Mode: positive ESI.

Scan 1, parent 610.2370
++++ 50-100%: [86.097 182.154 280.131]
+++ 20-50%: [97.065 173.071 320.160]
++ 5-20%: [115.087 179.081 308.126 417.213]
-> Small ions: 115.087 C5H11N2O+, 97.065 C6H9O+, 86.097 C5H12N+. Candidate ion formulas, none certain: C26H36N5O12+ (89% of fragment height). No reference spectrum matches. It comes off at 12.7 min.

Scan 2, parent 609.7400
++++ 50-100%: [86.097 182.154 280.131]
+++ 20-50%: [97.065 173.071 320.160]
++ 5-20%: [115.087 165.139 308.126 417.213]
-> Small ions: 165.139 C10H17N2+, 115.087 C5H11N2O+, 97.065 C6H9O+, 86.097 C5H12N+. No formula scored well. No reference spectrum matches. It comes off at 12.7 min.

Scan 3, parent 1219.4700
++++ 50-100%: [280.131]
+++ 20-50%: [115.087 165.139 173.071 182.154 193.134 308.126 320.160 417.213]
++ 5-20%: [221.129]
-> Small ions: 165.139 C10H17N2+, 115.087 C5H11N2O+. No formula scored well. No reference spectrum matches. It comes off at 12.8 min.

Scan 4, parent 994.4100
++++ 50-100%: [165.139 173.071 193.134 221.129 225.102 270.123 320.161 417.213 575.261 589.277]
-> Small ions: 165.139 C10H17N2+. No formula scored well. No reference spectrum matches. It comes off at 12.8 min.

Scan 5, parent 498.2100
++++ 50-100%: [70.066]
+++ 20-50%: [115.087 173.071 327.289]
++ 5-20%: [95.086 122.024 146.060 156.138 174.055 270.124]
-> Small ions: 115.087 C5H11N2O+, 95.086 C7H11+, 70.066 C4H8N+. Candidate ion formulas, none certain: C22H32N3O10+ (94% of fragment height). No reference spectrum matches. It comes off at 12.8 min.

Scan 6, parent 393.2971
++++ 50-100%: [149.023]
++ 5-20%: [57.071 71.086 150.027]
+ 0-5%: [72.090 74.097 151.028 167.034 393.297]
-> The ion is C22H42NaO4+. It comes off at 12.8 min.

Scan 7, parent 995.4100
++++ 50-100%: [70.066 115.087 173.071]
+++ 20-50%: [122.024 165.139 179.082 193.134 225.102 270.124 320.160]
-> Small ions: 165.139 C10H17N2+, 115.087 C5H11N2O+, 70.066 C4H8N+. No formula scored well. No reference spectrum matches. It comes off at 12.8 min.

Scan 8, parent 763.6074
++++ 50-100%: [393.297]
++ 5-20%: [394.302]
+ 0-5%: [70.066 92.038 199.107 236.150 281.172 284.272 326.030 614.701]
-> Likely Di(2-ethylhexyl) adipate, CCCCC(CC)COC(=O)CCCCC(=O)OCC(CC)CCCC (C22H42O4, [2M+Na]+). This ion alone may not settle the call. It comes off at 12.9 min.
Peaks:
393.297: C22H42NaO4+

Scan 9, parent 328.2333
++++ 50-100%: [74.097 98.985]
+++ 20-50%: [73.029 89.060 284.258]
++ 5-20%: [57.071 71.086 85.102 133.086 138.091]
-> Tentative composition C14H34NO7+. It comes off at 12.9 min.
Peaks:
57.071: C4H9+
71.086: C5H11+
73.029: C3H5O2+
85.102: C6H13+
89.060: C4H9O2+
133.086: C6H13O3+ (loss of C8H21NO4)

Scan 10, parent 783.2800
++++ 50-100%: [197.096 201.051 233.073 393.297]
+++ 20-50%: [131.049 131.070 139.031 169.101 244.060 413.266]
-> Small ions: 169.101 C13H13+, 131.070 C6H11O3+. No formula scored well. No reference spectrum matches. It comes off at 12.9 min.

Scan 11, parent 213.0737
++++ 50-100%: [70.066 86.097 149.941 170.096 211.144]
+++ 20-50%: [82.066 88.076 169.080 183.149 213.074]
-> Small ions: 82.066 C5H8N+, 70.066 C4H8N+. No formula scored well. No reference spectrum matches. It comes off at 12.9 min.

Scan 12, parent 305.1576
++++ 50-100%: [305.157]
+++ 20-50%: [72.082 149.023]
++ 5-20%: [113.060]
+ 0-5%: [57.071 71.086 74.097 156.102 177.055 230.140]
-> Small ions: 113.060 C6H9O2+, 74.097 C4H12N+, 72.082 C4H10N+, 71.086 C5H11+, 57.071 C4H9+. No formula scored well. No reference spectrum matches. It comes off at 13.0 min.

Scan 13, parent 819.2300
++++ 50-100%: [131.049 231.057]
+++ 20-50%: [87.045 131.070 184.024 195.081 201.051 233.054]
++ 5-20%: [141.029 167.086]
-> Small ions: 141.029 C5H5N2O3+, 87.045 C4H7O2+. No formula scored well. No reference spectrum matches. It comes off at 13.0 min.

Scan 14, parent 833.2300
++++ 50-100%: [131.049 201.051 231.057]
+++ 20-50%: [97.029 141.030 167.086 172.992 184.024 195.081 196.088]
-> Small ions: 141.030 C5H5N2O3+, 97.029 C5H5O2+. No formula scored well. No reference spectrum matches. It comes off at 13.0 min.

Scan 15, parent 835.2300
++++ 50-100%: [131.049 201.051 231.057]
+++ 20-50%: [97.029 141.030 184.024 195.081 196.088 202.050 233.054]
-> Small ions: 141.030 C5H5N2O3+, 97.029 C5H5O2+. No formula scored well. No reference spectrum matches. It comes off at 13.0 min.

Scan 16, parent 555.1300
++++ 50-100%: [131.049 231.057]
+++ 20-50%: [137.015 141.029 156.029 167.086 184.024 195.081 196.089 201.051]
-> Small ions: 141.029 C5H5N2O3+. No formula scored well. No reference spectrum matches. It comes off at 13.0 min.

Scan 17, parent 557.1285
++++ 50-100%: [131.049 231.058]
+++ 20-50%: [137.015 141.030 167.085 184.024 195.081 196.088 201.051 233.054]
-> Small ions: 141.030 C5H5N2O3+. No formula scored well. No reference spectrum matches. It comes off at 13.0 min.

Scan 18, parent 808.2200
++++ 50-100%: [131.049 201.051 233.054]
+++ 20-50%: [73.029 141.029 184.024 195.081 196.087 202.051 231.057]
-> Small ions: 141.029 C5H5N2O3+, 73.029 C3H5O2+. No formula scored well. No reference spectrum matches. It comes off at 13.0 min.

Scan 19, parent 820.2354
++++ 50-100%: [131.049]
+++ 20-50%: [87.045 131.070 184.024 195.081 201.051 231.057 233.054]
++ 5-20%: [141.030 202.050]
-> Small ions: 141.030 C5H5N2O3+, 131.070 C6H11O3+, 87.045 C4H7O2+. No formula scored well. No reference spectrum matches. It comes off at 13.0 min.

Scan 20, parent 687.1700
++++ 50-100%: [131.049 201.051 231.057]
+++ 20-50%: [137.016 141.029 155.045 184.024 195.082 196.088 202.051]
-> Small ions: 141.029 C5H5N2O3+. No formula scored well. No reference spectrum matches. It comes off at 13.0 min.

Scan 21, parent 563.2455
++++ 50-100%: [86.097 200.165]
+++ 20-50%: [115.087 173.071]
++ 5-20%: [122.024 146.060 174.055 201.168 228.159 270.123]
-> Small ions: 115.087 C5H11N2O+, 86.097 C5H12N+. No formula scored well. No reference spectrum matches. It comes off at 13.1 min.

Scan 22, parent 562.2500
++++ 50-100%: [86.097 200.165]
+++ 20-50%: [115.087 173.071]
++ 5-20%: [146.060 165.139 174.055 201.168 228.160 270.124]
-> Small ions: 165.139 C10H17N2+, 115.087 C5H11N2O+, 86.097 C5H12N+. No formula scored well. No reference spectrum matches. It comes off at 13.1 min.

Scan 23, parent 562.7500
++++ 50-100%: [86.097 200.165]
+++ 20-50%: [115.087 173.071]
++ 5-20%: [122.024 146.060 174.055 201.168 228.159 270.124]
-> Small ions: 115.087 C5H11N2O+, 86.097 C5H12N+. No formula scored well. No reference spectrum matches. It comes off at 13.1 min.

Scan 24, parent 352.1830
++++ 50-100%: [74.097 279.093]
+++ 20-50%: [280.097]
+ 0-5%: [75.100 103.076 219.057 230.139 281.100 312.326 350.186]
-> Small ions: 74.097 C4H12N+. Candidate ion formulas, none certain: C23H27ClN+ (55% of fragment height). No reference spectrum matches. It comes off at 13.1 min.

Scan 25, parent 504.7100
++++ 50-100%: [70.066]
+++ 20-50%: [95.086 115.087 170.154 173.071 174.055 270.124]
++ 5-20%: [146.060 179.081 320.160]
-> Small ions: 115.087 C5H11N2O+, 95.086 C7H11+, 70.066 C4H8N+. No formula scored well. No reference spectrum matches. It comes off at 13.2 min.

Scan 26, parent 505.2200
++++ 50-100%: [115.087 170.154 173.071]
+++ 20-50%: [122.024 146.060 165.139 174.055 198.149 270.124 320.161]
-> Small ions: 165.139 C10H17N2+, 115.087 C5H11N2O+. Candidate ion formulas, none certain: C26H37N2O4S2+ (100% of fragment height). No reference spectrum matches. It comes off at 13.2 min.

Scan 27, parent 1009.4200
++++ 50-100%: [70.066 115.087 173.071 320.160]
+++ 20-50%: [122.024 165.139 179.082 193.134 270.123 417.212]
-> Small ions: 165.139 C10H17N2+, 115.087 C5H11N2O+, 70.066 C4H8N+. No formula scored well. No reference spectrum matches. It comes off at 13.2 min.

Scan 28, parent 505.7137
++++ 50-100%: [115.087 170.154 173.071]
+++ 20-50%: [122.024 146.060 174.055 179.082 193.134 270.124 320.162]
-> Small ions: 115.087 C5H11N2O+. No formula scored well. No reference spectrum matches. It comes off at 13.3 min.

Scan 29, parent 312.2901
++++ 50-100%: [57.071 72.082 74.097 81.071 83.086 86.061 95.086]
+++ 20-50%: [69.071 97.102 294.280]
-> A weak lead: SPB 19:2;O2, C19H37NO2, [M+H]+. It comes off at 13.3 min.
Peaks:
57.071: C4H9+
69.071: C5H9+
72.082: C4H10N+
74.097: C4H12N+
81.071: C6H9+
83.086: C6H11+
86.061: C4H8NO+
95.086: C7H11+
97.102: C7H13+
294.280: C19H36NO+ (loss of H2O)

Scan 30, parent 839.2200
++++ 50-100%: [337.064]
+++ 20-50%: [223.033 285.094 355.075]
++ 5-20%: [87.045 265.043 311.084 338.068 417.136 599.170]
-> Small ions: 87.045 C4H7O2+. No formula scored well. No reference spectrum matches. It comes off at 13.4 min.

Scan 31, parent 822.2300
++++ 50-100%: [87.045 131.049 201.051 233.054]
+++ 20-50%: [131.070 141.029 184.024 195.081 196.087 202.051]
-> Small ions: 141.029 C5H5N2O3+, 87.045 C4H7O2+. No formula scored well. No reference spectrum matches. It comes off at 13.4 min.

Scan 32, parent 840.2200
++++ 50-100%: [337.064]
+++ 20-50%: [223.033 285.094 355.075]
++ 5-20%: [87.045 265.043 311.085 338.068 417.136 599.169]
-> Small ions: 87.045 C4H7O2+. No formula scored well. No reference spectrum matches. It comes off at 13.4 min.

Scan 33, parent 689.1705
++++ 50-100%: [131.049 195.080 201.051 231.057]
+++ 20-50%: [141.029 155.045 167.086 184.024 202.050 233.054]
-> Small ions: 155.045 C6H7N2O3+, 141.029 C5H5N2O3+. No formula scored well. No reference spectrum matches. It comes off at 13.4 min.

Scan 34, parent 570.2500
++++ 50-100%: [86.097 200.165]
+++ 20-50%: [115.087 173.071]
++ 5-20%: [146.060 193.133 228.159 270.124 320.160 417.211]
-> Small ions: 115.087 C5H11N2O+, 86.097 C5H12N+. No formula scored well. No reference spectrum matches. It comes off at 13.4 min.

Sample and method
Organism: Theonella swinhoei
Acquired on: Q Exactive
Sample: material: whole sponge; strain: yellow chemotype
Title: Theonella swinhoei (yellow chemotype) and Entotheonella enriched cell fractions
